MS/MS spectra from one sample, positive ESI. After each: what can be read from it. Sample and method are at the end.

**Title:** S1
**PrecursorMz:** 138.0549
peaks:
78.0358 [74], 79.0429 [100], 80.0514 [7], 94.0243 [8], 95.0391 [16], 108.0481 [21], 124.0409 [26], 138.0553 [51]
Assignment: Tentative composition C7H8NO2+. This spectrum alone may not be enough to confirm it. Observed at 128 s.

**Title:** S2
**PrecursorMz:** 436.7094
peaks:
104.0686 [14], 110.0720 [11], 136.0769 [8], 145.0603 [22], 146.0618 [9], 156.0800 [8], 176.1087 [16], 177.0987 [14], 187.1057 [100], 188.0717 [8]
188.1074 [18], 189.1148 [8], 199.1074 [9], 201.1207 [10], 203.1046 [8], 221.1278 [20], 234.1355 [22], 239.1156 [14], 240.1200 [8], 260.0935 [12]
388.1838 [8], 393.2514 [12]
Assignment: Fragments with one fitting formula: 156.0800 C11H10N+, 145.0603 C5H9N2O3+. No formula scored well. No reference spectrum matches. Observed at 165 s.

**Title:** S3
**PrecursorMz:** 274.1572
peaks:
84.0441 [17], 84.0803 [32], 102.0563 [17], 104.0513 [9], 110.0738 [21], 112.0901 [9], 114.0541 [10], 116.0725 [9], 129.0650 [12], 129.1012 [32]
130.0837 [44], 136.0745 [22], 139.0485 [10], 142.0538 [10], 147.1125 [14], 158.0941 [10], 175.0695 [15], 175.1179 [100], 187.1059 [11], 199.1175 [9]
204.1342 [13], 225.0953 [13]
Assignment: Fragments with one fitting formula: 147.1125 C6H15N2O2+, 129.0650 C5H9N2O2+, 114.0541 C5H8NO2+, 84.0803 C5H10N+, 84.0441 C4H6NO+. No formula scored well. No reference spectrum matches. Observed at 199 s.

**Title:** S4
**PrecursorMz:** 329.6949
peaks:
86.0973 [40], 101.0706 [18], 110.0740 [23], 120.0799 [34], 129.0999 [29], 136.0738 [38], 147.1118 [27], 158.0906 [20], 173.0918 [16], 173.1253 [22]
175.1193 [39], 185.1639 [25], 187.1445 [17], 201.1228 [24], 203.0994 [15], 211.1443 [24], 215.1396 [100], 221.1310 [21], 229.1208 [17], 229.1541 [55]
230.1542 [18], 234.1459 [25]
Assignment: Fragments with one fitting formula: 120.0799 C8H10N+, 101.0706 C4H9N2O+. No formula scored well. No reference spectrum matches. Observed at 211 s.

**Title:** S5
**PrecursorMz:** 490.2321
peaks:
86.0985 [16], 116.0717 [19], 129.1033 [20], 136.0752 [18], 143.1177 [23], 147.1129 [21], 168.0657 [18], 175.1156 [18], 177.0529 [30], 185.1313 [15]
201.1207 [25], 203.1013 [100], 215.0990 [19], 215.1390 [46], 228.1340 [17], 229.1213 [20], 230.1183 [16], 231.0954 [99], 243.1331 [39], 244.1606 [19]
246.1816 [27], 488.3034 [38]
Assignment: Fragments with one fitting formula: 168.0657 C8H10NO3+, 143.1177 C7H15N2O+. No formula scored well. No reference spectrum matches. Observed at 218 s.

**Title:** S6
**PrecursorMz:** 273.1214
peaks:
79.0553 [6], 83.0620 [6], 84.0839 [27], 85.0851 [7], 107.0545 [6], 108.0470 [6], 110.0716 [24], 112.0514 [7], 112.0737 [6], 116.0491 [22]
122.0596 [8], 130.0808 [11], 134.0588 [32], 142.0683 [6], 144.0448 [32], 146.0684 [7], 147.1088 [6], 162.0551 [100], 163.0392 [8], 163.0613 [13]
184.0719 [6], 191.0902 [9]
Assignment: Fragments with one fitting formula: 116.0491 C8H6N+. No formula scored well. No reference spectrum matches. Observed at 221 s.

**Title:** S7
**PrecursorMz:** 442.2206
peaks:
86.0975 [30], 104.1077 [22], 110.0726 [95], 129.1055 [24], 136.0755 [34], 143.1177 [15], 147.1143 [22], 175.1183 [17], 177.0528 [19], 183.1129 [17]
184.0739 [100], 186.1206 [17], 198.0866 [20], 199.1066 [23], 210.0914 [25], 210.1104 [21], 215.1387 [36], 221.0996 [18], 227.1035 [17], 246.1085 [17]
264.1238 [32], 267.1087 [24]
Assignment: Fragments with one fitting formula: 143.1177 C7H15N2O+, 136.0755 C8H10NO+. No formula scored well. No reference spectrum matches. Observed at 221 s.

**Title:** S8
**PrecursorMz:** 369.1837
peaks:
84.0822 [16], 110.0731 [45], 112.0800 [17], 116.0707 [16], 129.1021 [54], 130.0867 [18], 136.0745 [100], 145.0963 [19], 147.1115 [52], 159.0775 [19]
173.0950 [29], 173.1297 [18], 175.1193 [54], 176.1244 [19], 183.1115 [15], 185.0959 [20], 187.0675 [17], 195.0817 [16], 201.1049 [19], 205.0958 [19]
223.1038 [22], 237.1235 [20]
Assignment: Fragments with one fitting formula: 145.0963 C6H13N2O2+, 130.0867 C6H12NO2+, 129.1021 C6H13N2O+, 116.0707 C5H10NO2+. No formula scored well. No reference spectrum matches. Observed at 224 s.

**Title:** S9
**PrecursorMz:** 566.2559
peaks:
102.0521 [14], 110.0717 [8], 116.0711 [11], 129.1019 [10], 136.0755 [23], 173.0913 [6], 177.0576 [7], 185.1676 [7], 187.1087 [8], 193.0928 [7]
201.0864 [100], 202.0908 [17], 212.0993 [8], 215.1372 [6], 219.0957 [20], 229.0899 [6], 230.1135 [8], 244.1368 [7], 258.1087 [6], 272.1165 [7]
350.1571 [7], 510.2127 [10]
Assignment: Fragments with one fitting formula: 173.0913 C7H13N2O3+, 136.0755 C8H10NO+, 116.0711 C5H10NO2+. No formula scored well. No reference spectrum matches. Observed at 227 s.

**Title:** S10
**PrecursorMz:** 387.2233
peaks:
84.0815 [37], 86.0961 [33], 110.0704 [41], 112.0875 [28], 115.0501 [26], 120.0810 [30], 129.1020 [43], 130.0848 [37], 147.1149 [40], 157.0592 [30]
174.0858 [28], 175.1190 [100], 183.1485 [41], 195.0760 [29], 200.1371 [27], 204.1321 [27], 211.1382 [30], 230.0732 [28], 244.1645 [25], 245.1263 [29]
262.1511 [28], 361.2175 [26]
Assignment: Fragments with one fitting formula: 129.1020 C6H13N2O+, 120.0810 C8H10N+, 115.0501 C4H7N2O2+, 110.0704 C5H8N3+, 86.0961 C5H12N+. No formula scored well. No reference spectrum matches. Observed at 227 s.

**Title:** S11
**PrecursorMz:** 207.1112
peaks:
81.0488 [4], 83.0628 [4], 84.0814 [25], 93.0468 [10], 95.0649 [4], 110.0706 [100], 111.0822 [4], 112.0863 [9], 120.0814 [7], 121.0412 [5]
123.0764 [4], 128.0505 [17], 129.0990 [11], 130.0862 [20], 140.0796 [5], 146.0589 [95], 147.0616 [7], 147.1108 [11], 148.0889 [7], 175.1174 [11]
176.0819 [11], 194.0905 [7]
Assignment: Fragments with one fitting formula: 130.0862 C6H12NO2+, 112.0863 C5H10N3+, 84.0814 C5H10N+. No formula scored well. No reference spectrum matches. Observed at 229 s.

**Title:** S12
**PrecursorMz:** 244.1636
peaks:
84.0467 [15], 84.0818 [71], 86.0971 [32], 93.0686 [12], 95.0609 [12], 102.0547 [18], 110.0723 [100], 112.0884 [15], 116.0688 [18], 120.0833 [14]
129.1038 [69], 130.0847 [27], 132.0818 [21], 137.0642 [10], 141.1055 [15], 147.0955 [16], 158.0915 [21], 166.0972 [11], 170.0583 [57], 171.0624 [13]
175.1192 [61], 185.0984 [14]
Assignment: Fragments with one fitting formula: 158.0915 C6H12N3O2+, 102.0547 C4H8NO2+. No formula scored well. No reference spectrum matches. Observed at 231 s.

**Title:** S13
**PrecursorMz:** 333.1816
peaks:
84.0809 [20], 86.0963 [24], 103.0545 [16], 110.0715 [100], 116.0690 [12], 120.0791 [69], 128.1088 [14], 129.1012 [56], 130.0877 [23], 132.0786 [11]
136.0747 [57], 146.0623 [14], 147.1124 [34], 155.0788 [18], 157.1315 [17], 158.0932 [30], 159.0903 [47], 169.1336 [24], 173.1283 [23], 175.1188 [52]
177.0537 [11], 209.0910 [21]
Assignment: Fragments with one fitting formula: 169.1336 C9H17N2O+, 147.1124 C6H15N2O2+, 103.0545 C8H7+, 86.0963 C5H12N+, 84.0809 C5H10N+. No formula scored well. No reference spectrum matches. Observed at 231 s.

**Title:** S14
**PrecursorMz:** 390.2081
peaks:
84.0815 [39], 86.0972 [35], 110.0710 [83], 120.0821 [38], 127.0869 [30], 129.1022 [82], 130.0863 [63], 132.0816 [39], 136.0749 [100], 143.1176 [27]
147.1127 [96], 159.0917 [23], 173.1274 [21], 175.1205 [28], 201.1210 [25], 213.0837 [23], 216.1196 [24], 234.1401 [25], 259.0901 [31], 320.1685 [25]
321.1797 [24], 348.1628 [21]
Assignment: Losses from the precursor: C3H6 to 348.1628. Fragments with one fitting formula: 159.0917 C10H11N2+, 147.1127 C6H15N2O2+, 143.1176 C7H15N2O+, 130.0863 C6H12NO2+, 129.1022 C6H13N2O+, 127.0869 C6H11N2O+. No formula scored well. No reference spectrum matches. Observed at 232 s.

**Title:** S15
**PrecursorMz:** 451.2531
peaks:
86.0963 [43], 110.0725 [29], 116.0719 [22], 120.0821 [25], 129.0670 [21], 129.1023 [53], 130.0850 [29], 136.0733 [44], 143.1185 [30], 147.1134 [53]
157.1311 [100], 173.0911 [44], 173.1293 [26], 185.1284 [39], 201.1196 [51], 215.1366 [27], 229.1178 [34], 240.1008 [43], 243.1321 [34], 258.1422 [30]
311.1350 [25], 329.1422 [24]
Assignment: Fragments with one fitting formula: 173.0911 C7H13N2O3+, 129.1023 C6H13N2O+, 86.0963 C5H12N+. No formula scored well. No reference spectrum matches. Observed at 234 s.

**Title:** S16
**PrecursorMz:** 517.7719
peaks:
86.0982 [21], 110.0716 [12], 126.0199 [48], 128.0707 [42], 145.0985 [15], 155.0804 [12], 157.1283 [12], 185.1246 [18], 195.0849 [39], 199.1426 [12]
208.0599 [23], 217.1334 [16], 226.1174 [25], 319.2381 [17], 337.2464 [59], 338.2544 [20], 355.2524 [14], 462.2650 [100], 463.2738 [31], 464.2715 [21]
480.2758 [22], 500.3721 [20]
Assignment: Fragments with one fitting formula: 128.0707 C6H10NO2+. No formula scored well. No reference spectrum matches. Observed at 320 s.

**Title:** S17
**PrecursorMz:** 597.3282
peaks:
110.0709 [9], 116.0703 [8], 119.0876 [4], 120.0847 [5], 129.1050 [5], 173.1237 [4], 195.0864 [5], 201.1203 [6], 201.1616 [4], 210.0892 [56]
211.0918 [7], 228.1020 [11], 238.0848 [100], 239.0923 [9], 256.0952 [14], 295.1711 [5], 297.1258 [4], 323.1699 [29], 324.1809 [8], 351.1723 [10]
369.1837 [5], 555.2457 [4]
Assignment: Fragments with one fitting formula: 116.0703 C5H10NO2+, 110.0709 C5H8N3+. No formula scored well. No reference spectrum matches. Observed at 326 s.

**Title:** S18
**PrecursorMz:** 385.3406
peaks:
95.0834 [11], 97.0596 [7], 98.0590 [11] "C5H8NO+", 109.0991 [7], 121.1009 [6] "C9H13+", 135.1149 [15], 149.1309 [5], 155.0784 [5], 156.1475 [5], 160.0270 [6]
171.1138 [8], 173.1288 [9] "C8H17N2O2+", 175.1005 [6], 177.1223 [8] "C7H17N2O3+", 184.1091 [6], 187.1451 [5], 239.1775 [6], 332.2888 [9], 350.3043 [100] "C22H40NO2+ (loss of H2O + NH3)", 351.3138 [6]
367.3261 [17], 368.3357 [5]
Assignment: Tentative composition C22H45N2O3+. Observed at 338 s.

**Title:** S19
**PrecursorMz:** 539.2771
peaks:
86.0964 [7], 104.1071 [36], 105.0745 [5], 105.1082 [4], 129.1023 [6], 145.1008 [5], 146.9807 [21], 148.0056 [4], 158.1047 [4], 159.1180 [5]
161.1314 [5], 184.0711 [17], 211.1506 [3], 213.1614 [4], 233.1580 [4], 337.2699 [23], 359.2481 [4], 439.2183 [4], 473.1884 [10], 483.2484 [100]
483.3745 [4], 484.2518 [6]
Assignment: Fragments with one fitting formula: 145.1008 C11H13+, 129.1023 C6H13N2O+, 104.1071 C5H14NO+, 86.0964 C5H12N+. No formula scored well. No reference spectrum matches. Observed at 386 s.

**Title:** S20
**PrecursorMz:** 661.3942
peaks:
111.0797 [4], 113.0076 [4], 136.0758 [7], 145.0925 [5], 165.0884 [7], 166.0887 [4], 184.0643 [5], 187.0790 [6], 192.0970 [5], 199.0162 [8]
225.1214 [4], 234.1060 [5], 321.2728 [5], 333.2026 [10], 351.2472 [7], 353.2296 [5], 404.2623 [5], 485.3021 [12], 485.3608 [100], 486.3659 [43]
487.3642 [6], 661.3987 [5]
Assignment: Losses from the precursor: C6H8O6 to 485.3608. Fragments with one fitting formula: 136.0758 C8H10NO+. No formula scored well. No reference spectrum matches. Observed at 400 s.

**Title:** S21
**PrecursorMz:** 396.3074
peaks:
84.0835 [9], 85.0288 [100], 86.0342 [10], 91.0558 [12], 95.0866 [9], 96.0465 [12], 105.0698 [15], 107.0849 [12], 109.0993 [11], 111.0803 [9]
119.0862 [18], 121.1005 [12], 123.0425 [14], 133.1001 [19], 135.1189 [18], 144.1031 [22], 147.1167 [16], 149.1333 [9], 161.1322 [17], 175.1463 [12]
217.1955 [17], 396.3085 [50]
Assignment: Fragments with one fitting formula: 161.1322 C12H17+, 147.1167 C11H15+, 133.1001 C10H13+, 121.1005 C9H13+, 111.0803 C7H11O+, 107.0849 C8H11+, 105.0698 C8H9+, 85.0288 C4H5O2+. No formula scored well. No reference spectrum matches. Observed at 425 s.

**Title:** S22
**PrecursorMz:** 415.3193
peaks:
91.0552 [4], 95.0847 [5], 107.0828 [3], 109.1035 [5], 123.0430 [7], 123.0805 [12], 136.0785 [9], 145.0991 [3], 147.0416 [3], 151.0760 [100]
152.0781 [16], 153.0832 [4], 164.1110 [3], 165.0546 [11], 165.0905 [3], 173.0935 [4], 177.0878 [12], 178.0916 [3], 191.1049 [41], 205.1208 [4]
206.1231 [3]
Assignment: Tentative composition C27H43O3+. Observed at 439 s.

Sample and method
Organism or sample type: Mus musculus
Mass spectrometer: maXis
Preparation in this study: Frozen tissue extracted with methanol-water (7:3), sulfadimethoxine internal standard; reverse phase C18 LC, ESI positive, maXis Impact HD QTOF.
This injection: treatment: gavage of Taurocholic acid; health: healthy; method: C18 reverse phase, ESI positive, maXis Impact HD; material: ileum; background: antibiotic treated (ampicillin, vancomycin, neomycin, metronidazole); extract: methanol-water (7:3)
Study: Antibiotic Mice All Tissue
